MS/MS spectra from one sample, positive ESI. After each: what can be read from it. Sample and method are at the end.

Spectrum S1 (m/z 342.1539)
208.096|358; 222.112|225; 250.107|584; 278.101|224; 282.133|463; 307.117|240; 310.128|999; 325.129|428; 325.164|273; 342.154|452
Ion C16H24NO7+, likely [M+H]+ of C16H23NO7; structure open. Observed at 344 s.

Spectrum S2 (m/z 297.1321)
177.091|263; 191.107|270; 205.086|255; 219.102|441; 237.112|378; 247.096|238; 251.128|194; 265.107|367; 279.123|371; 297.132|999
Neutral losses: H2O to 279.123, CH4O to 265.107, CH2O2 to 251.128, C2H4O2 to 237.112. Candidate ion formulas, none certain: C10H22ClN4O4+ 0.20. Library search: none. Observed at 346 s.

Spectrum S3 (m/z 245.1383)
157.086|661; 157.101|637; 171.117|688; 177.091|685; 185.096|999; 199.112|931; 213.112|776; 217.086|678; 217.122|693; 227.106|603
Composition C12H21O5+; not identified further. This scan alone may not settle the call. Observed at 345 s.

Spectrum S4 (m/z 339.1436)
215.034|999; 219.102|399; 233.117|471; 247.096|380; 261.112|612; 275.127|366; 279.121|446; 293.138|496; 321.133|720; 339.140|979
Neutral losses: CH2O2 + H2O to 275.127. No confident formula. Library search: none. Observed at 335 s.

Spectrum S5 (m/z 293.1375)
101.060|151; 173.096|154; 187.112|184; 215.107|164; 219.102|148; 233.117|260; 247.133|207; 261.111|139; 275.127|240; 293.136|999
Neutral losses: H2O to 275.127, CH2O2 to 247.133, C2H4O2 to 233.117. Fragments with one fitting formula: 173.096 C12H13O+, 101.060 C5H9O2+. No confident formula. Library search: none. Observed at 345 s.

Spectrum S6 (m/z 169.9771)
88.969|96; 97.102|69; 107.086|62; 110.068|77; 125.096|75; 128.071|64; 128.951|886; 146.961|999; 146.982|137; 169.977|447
Likely inorganic or metal-containing ion. Confidence 0.80. Observed at 354 s.

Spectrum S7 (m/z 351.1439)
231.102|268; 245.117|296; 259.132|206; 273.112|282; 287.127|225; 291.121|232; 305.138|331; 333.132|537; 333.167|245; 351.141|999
No confident formula. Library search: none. Observed at 327 s.

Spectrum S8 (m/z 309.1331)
189.091|217 <C12H13O2+>; 203.107|287 <C13H15O2+>; 217.086|189 <C13H13O3+>; 231.102|325 <C14H15O3+>; 249.112|370 <C14H17O4+>; 263.128|257 <C15H19O4+>; 277.106|311; 291.122|315; 291.158|201; 309.132|999 <C16H21O6+ (precursor)>
Ion C16H21O6+, likely [M+H]+ of C16H20O6; structure open. Confidence 0.82. Observed at 358 s.

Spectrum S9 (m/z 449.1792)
214.844|726; 214.857|313; 353.138|179 <C21H21O5+>; 371.148|230; 385.165|227 <C22H25O6+>; 403.138|188; 403.174|201; 417.155|214 <C22H25O8+>; 431.170|365 <C23H27O8+>; 449.179|999 <C23H29O9+ (precursor)>
Ion formula probably C23H29O9+. Another ion of the same compound would help confirm this. Confidence 0.78. Observed at 358 s.

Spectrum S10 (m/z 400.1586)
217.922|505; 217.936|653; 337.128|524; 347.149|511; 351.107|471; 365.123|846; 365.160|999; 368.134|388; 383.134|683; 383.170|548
Neutral losses: NH3 to 383.134, CH4O to 368.134, H2O + NH3 to 365.123. No confident formula. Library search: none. Observed at 336 s.

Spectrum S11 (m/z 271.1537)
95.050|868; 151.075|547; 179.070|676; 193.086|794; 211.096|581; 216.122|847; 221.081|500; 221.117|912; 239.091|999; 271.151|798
Fragments with one fitting formula: 95.050 C6H7O+. No confident formula. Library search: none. Observed at 344 s.

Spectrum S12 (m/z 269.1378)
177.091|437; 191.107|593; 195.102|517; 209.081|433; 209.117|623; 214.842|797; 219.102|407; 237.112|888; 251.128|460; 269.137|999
Neutral losses: H2O to 251.128, CH4O to 237.112, C2H4O2 to 209.117. No confident formula. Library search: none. Observed at 362 s.

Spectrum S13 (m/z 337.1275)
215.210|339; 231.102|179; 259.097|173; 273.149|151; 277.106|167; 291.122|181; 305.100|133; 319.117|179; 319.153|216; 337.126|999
Neutral losses: CH2O2 to 291.122, C2H4O2 to 277.106. No confident formula. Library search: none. Observed at 324 s.

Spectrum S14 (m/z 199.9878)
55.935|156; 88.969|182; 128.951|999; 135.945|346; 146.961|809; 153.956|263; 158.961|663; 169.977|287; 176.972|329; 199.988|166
Likely inorganic or metal-containing ion. Confidence 0.80. Observed at 357 s.

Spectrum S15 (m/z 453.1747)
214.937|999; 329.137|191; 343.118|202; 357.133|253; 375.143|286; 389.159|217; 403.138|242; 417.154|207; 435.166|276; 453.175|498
Composition C22H29O10+; not identified further. This scan alone may not settle the call. Observed at 351 s.

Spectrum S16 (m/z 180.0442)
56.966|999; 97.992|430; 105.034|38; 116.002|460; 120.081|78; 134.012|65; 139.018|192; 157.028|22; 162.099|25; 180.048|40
Probably not a sample metabolite as such: calcium adduct ion, CaC6H10N3O+. Confidence 0.90. Observed at 349 s.

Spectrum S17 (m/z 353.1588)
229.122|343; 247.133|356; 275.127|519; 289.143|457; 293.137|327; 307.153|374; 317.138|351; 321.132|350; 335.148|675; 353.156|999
Neutral losses: H2O to 335.148, 2 H2O to 317.138, CH2O2 + H2O to 289.143. No confident formula. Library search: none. Observed at 352 s.

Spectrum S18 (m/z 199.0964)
57.034|242 <C3H5O+>; 93.070|179 <C7H9+>; 107.086|110 <C8H11+>; 111.081|158 <C7H11O+>; 121.101|210 <C9H13+>; 135.117|163; 139.075|999 <C8H11O2+>; 163.112|536; 167.070|700 <C9H11O3+>; 181.122|378
Ion C10H15O4+, likely [M+H]+ of C10H14O4; structure open. Confidence 0.87. Observed at 355 s.

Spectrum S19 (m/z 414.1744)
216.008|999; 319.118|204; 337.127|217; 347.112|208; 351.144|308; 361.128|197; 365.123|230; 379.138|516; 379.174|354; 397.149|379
Ion formula probably C19H28NO9+. This scan alone may not settle the call. Observed at 357 s.

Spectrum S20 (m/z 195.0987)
107.086|180 <C8H11+>; 121.101|159 <C9H13+>; 131.086|163; 135.081|298 <C9H11O+>; 135.117|143; 149.023|188; 149.096|217; 153.091|184 <C9H13O2+>; 167.107|142; 195.100|999 <C9H16NaO3+ (precursor)>
Ion C9H16NaO3+, likely [M+Na]+ of C9H16O3; structure open. Another ion of the same compound would help confirm this. Confidence 0.86. Observed at 352 s.

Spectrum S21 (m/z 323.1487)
59.050|322 <C3H7O+>; 131.070|294 <C6H11O3+>; 214.919|707; 245.117|381 <C15H17O3+>; 259.133|316 <C16H19O3+>; 263.091|309 <C14H15O5+>; 277.107|303 <C15H17O5+>; 277.143|337 <C16H21O4+>; 305.138|526; 323.148|999 <C17H23O6+ (precursor)>
Ion C17H23O6+, likely [M+H]+ of C17H22O6; structure open. Confidence 0.92. Observed at 322 s.

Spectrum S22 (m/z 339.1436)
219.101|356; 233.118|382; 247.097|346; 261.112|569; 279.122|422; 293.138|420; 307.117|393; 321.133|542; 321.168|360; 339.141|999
No confident formula. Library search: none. Observed at 357 s.

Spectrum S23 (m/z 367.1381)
201.091|261 <C13H13O2+>; 243.101|309 <C15H15O3+>; 261.112|257 <C15H17O4+>; 289.107|361; 303.122|290; 321.132|290; 331.154|270; 349.127|438; 349.164|398; 367.137|999 <C18H23O8+ (precursor)>
Ion C18H23O8+, likely [M+H]+ of C18H22O8; structure open. Confidence 0.87. Observed at 343 s.

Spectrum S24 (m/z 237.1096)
135.080|39 <C9H11O+>; 149.096|52 <C10H13O+>; 163.075|47 <C10H11O2+>; 177.055|44; 177.091|102 <C11H13O2+>; 191.107|66; 205.086|52; 219.102|62; 219.138|54; 237.110|999 <C11H18NaO4+ (precursor)>
Ion formula probably C11H18NaO4+. Confidence 0.55. Observed at 354 s.

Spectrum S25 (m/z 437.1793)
161.129|416; 299.128|382 <C18H19O4+>; 345.133|386 <C19H21O6+>; 359.112|415; 359.148|410; 373.165|409 <C21H25O6+>; 391.139|410 <C20H23O8+>; 419.134|571; 419.171|563 <C22H27O8+>; 437.181|999 <C22H29O9+ (precursor)>
Composition C22H29O9+; not identified further. This scan alone may not settle the call. Confidence 0.97. Observed at 324 s.

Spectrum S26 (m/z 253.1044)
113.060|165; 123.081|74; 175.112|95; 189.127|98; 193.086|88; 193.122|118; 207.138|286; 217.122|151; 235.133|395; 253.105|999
Ion C11H18NaO5+, likely [M+Na]+ of C11H18O5; structure open. Observed at 347 s.

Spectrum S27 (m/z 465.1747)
327.122|200; 341.138|249 <C20H21O5+>; 369.133|259 <C21H21O6+>; 387.143|254; 401.160|284 <C22H25O7+>; 429.154|273; 433.153|242; 447.128|225; 447.165|486 <C23H27O9+>; 465.175|999 <C23H29O10+ (precursor)>
Ion C23H29O10+, likely [M+H]+ of C23H28O10; structure open. Confidence 0.78. Observed at 329 s.

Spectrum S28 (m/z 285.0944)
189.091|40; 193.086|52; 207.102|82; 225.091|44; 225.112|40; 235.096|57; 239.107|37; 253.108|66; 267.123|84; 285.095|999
Composition C11H18NaO7+; not identified further. Another ion of the same compound would help confirm this. Observed at 330 s.

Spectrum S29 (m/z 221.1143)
119.086|86 <C9H11+>; 133.101|84 <C10H13+>; 147.080|90 <C10H11O+>; 161.060|87; 161.096|158 <C11H13O+>; 175.112|137; 179.107|69 <C11H15O2+>; 203.107|123; 216.156|117; 221.116|999 <C11H18NaO3+ (precursor)>
Ion C11H18NaO3+, likely [M+Na]+ of C11H18O3; structure open. Confidence 0.82. Observed at 357 s.

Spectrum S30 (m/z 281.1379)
161.096|212 <C11H13O+>; 175.112|235 <C12H15O+>; 189.091|214 <C12H13O2+>; 203.106|324 <C13H15O2+>; 215.003|385; 221.081|286 <C12H13O4+>; 221.117|314 <C13H17O3+>; 235.133|332 <C14H19O3+>; 263.127|370; 281.137|999 <C15H21O5+ (precursor)>
Composition C15H21O5+; not identified further. Confidence 1.00. Observed at 340 s.

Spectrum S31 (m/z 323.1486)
189.091|288 <C12H13O2+>; 217.086|284 <C13H13O3+>; 217.122|312 <C14H17O2+>; 231.101|326 <C14H15O3+>; 245.117|398 <C15H17O3+>; 263.091|307 <C14H15O5+>; 263.127|390 <C15H19O4+>; 277.143|416; 305.138|556; 323.148|999 <C17H23O6+ (precursor)>
Ion C17H23O6+, likely [M+H]+ of C17H22O6; structure open. Confidence 0.86. Observed at 350 s.

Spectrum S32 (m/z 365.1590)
215.958|468; 245.117|258 <C15H17O3+>; 259.133|241 <C16H19O3+>; 273.112|273 <C16H17O4+>; 287.127|352; 301.143|252 <C18H21O4+>; 305.137|237; 319.153|367; 347.148|442; 365.158|999 <C19H25O7+ (precursor)>
Ion C19H25O7+, likely [M+H]+ of C19H24O7; structure open. Confidence 0.94. Observed at 350 s.

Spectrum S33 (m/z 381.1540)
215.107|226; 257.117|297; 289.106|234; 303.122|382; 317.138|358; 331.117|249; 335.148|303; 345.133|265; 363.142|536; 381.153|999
Ion C19H25O8+, likely [M+H]+ of C19H24O8; structure open. Observed at 337 s.

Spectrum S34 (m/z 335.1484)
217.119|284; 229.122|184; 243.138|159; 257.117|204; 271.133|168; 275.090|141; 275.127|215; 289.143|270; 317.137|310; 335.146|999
Neutral losses: CH2O2 to 289.143, C2H4O2 to 275.127, CH2O2 + H2O to 271.133. No confident formula. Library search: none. Observed at 353 s.

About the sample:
Source given for the study: environmental samples
Material: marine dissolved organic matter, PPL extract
Extract: PPL solid-phase extraction
Method: laboratory 8
Dataset: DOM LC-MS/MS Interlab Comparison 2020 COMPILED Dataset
